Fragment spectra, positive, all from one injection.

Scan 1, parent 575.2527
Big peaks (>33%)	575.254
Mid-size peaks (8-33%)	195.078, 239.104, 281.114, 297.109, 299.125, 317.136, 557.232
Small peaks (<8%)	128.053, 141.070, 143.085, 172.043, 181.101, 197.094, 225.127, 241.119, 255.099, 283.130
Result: Low-mass fragments fit 143.085 C11H11+, 141.070 C11H9+. tR 293 s.

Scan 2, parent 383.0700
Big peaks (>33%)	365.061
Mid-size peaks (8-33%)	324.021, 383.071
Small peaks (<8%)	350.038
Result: Tentative formulas, best first: C21H17Cl2N2O+ (score 0.26, explains 95%); C15H15N2O10+ (score 0.26, explains 89%). tR 301 s.

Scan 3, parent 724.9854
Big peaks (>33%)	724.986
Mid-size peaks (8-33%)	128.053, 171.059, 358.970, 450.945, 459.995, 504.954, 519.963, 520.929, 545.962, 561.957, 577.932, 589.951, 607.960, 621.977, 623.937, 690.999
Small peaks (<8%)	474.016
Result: Neutral losses: H2S to 690.999. tR 294 s.

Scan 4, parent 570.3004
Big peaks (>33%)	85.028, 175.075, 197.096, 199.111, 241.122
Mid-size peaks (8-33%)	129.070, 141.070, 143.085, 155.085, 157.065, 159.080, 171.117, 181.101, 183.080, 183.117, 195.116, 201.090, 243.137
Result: Tentative formulas, best first: C39H40NO3+ (score 0.37, explains 100%). Low-mass fragments fit 171.117 C13H15+, 155.085 C12H11+, 143.085 C11H11+, 141.070 C11H9+, 129.070 C10H9+, 85.028 C4H5O2+. tR 294 s.

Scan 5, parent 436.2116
Big peaks (>33%)	183.117 [C14H15+], 207.117 [C16H15+], 225.127 [C16H17O+], 243.138 [C16H19O2+]
Mid-size peaks (8-33%)	121.028 [C7H5O2+], 129.070 [C10H9+], 141.070 [C11H9+], 143.085 [C11H11+], 155.085 [C12H11+], 165.070 [C13H9+], 169.101 [C13H13+], 179.085 [C14H11+], 181.101 [C14H13+], 183.081 [C13H11O+], 197.132 [C15H17+]
Small peaks (<8%)	185.096 [C13H13O+], 197.096 [C14H13O+], 419.147
Result: Tentative composition C26H30NO5+. Confidence 0.63. tR 294 s.

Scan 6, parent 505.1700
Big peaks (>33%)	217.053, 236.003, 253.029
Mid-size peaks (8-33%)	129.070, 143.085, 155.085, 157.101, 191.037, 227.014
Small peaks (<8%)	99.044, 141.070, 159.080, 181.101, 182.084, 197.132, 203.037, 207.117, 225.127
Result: Low-mass fragments fit 157.101 C12H13+, 155.085 C12H11+, 143.085 C11H11+, 141.070 C11H9+, 129.070 C10H9+, 99.044 C5H7O2+. tR 292 s.

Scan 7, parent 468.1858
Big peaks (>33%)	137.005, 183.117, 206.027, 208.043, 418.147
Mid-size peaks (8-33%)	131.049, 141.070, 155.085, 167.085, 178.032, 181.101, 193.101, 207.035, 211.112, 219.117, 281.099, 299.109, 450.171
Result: Tentative formulas, best first: C26H30NO5S+ (score 0.11, explains 100%). Low-mass fragments fit 155.085 C12H11+, 141.070 C11H9+. tR 294 s.

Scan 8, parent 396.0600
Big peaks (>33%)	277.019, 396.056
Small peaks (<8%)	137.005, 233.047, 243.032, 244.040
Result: Tentative formulas, best first: C17H19ClN3O2S2+ (score 0.64, explains 88%); C15H20FKN3O2S2+ (score 0.34, explains 88%). If right, neutral C17H18ClN3O2S2, [M+H]+. Assuming C17H19ClN3O2S2+: main product ions: 277.019 C13H10ClN2OS+, 137.005 C7H5OS+. tR 301 s.

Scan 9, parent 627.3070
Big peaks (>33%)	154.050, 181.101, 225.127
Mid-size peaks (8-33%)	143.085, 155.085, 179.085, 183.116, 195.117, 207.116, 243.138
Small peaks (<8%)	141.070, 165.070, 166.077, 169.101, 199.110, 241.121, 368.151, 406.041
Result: Low-mass fragments fit 169.101 C13H13+, 155.085 C12H11+, 154.050 C7H8NO3+, 143.085 C11H11+, 141.070 C11H9+. tR 297 s.

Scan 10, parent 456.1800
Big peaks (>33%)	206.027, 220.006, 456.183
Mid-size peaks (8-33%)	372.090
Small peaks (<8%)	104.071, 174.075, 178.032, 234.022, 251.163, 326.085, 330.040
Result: Tentative formulas, best first: C20H30N3O7S+ (score 0.25, explains 84%). tR 304 s.

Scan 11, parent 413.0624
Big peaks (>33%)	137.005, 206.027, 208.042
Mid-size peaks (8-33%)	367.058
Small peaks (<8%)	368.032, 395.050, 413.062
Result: Likely iron adduct ion: FeC12H23NO11+. Confidence 0.50. tR 304 s.

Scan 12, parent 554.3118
Big peaks (>33%)	129.070 [C10H9+], 141.070 [C11H9+], 155.085 [C12H11+], 171.117 [C13H15+], 181.101 [C14H13+], 197.096 [C14H13O+], 199.112 [C14H15O+]
Mid-size peaks (8-33%)	105.070 [C8H9+], 133.101 [C10H13+], 143.085 [C11H11+], 159.080 [C11H11O+], 169.101 [C13H13+], 179.085 [C14H11+], 183.080 [C13H11O+], 195.116 [C15H15+], 197.132 [C15H17+], 217.122 [C14H17O2+], 243.137 [C16H19O2+]
Result: Likely formula C32H40O7 ([M+NH4]+, ion C32H44NO7+). Confidence 0.77. tR 297 s.

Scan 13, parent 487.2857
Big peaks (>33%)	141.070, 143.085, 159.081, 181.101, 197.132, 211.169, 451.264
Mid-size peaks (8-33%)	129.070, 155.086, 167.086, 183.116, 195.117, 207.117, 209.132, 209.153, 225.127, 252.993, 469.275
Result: Tentative formulas, best first: C32H39O4+ (score 0.44, explains 95%). Neutral losses: H2O to 469.275, 2 H2O to 451.264. Low-mass fragments fit 155.086 C12H11+, 143.085 C11H11+, 141.070 C11H9+, 129.070 C10H9+. tR 295 s.

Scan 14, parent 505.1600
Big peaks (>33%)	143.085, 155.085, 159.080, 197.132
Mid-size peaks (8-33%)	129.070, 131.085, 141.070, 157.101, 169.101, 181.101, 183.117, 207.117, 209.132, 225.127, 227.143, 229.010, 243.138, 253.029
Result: Tentative formulas, best first: C25H30O9P+ (score 0.15, explains 96%); C27H25N2O8+ (score 0.08, explains 93%). Low-mass fragments fit 169.101 C13H13+, 157.101 C12H13+, 155.085 C12H11+, 143.085 C11H11+, 141.070 C11H9+, 131.085 C10H11+, 129.070 C10H9+. tR 293 s.

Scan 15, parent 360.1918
Big peaks (>33%)	150.055 [C8H8NO2+], 178.086 [C10H12NO2+]
Mid-size peaks (8-33%)	106.065 [C7H8N+], 132.044 [C8H6NO+], 315.133 [C17H19N2O4+ (loss of C2H7N)], 343.190
Small peaks (<8%)	134.096 [C9H12N+], 305.112
Result: Likely CCOC(=O)Nc1ccc(Cc2ccc(NC(=O)OCC)cc2)cc1 (C19H22N2O4, [M+NH4]+). Class: Benzene and substituted derivatives. Confidence 0.71. tR 293 s.
Ranked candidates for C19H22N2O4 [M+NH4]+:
  CCOC(=O)Nc1ccc(Cc2ccc(NC(=O)OCC)cc2)cc1 71%
  other 29%

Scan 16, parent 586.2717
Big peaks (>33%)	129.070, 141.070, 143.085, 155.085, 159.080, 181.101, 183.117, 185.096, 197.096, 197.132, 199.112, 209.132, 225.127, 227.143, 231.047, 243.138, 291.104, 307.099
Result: Low-mass fragments fit 155.085 C12H11+, 143.085 C11H11+, 141.070 C11H9+, 129.070 C10H9+. tR 294 s.

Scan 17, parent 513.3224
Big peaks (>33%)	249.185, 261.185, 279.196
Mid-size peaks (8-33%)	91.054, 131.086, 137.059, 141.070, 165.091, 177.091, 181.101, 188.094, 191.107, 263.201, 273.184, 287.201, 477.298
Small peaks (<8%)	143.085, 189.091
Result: Tentative formulas, best first: C31H45O6+ (score 0.32, explains 96%). Low-mass fragments fit 143.085 C11H11+, 141.070 C11H9+, 131.086 C10H11+, 91.054 C7H7+. tR 297 s.

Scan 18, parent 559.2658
Big peaks (>33%)	559.266 [C32H40NaO7+ (precursor)]
Mid-size peaks (8-33%)	265.179 [C16H25O3+], 279.061 [C15H12NaO4+], 281.114 [C16H18NaO3+], 299.125 [C16H20NaO4+], 301.140 [C16H22NaO4+]
Small peaks (<8%)	188.095, 207.761, 237.184 [C15H25O2+], 255.099 [C14H16NaO3+], 283.131 [C16H20NaO3+], 314.713, 401.799, 485.700, 531.619
Result: Tentative composition C32H40NaO7+. Class: Benzopyrans. Confidence 0.73. tR 298 s.

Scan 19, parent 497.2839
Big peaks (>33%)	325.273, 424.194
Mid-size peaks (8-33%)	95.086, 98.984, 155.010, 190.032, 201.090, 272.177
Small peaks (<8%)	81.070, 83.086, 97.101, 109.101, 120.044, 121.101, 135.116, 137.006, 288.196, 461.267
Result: Low-mass fragments fit 135.116 C10H15+, 121.101 C9H13+, 95.086 C7H11+, 83.086 C6H11+, 81.070 C6H9+. tR 305 s.

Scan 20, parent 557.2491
Big peaks (>33%)	299.125 [C16H20NaO4+], 557.250 [C32H38NaO7+ (precursor)]
Mid-size peaks (8-33%)	281.114 [C16H18NaO3+]
Small peaks (<8%)	85.028, 116.070, 129.070 [C10H9+], 141.070 [C11H9+], 143.086 [C11H11+], 145.097, 155.085 [C12H11+], 159.080 [C11H11O+], 179.085 [C14H11+], 181.101 [C14H13+], 182.104, 241.083 [C13H14NaO3+], 255.099 [C14H16NaO3+], 257.149, 513.223 [C30H34NaO6+ (loss of C2H4O)]
Result: Likely formula C32H38O7 ([M+Na]+, ion C32H38NaO7+). Another ion of the same compound would help confirm this. Confidence 0.74. tR 292 s.

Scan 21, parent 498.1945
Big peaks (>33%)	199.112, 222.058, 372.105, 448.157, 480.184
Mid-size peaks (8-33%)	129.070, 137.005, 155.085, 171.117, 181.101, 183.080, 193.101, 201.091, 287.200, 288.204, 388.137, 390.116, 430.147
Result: Neutral losses: H2O to 480.184. Low-mass fragments fit 171.117 C13H15+, 155.085 C12H11+, 129.070 C10H9+. tR 296 s.

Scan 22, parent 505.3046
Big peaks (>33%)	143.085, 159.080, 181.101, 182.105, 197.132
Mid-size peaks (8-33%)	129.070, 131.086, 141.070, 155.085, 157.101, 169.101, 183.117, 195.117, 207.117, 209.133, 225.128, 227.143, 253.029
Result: Tentative formulas, best first: C31H41N2O4+ (score 0.11, explains 100%). Low-mass fragments fit 169.101 C13H13+, 157.101 C12H13+, 155.085 C12H11+, 143.085 C11H11+, 141.070 C11H9+, 131.086 C10H11+, 129.070 C10H9+. tR 295 s.

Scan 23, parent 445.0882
Big peaks (>33%)	137.005 [C7H5OS+], 206.027 [C10H8NO2S+], 208.043 [C10H10NO2S+]
Mid-size peaks (8-33%)	222.058 [C11H12NO2S+], 413.062 [C20H17N2O4S2+ (loss of CH4O)]
Small peaks (<8%)	120.081, 178.032, 190.032, 192.048, 367.057 [C19H15N2O2S2+ (loss of C2H6O3)], 395.052 [C20H15N2O3S2+ (loss of CH6O2)]
Result: Tentative composition C21H21N2O5S2+. Confidence 0.84. tR 292 s.

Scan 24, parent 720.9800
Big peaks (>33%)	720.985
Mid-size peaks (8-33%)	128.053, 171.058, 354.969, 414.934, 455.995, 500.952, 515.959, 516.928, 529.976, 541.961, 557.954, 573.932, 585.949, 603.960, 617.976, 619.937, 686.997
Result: Not annotated. tR 294 s.

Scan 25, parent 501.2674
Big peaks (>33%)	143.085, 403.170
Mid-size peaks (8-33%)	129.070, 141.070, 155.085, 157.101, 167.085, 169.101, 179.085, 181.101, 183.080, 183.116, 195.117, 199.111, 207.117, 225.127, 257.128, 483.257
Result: Tentative formulas, best first: C24H38N4NaO6+ (score 0.08, explains 100%). Neutral losses: H2O to 483.257. Low-mass fragments fit 169.101 C13H13+, 157.101 C12H13+, 155.085 C12H11+, 143.085 C11H11+, 141.070 C11H9+, 129.070 C10H9+. tR 296 s.

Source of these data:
Organism: Pseudomonas
Instrument: Q Exactive
Run details: fraction: 11
Title: Fractions Pseudomonas
Repository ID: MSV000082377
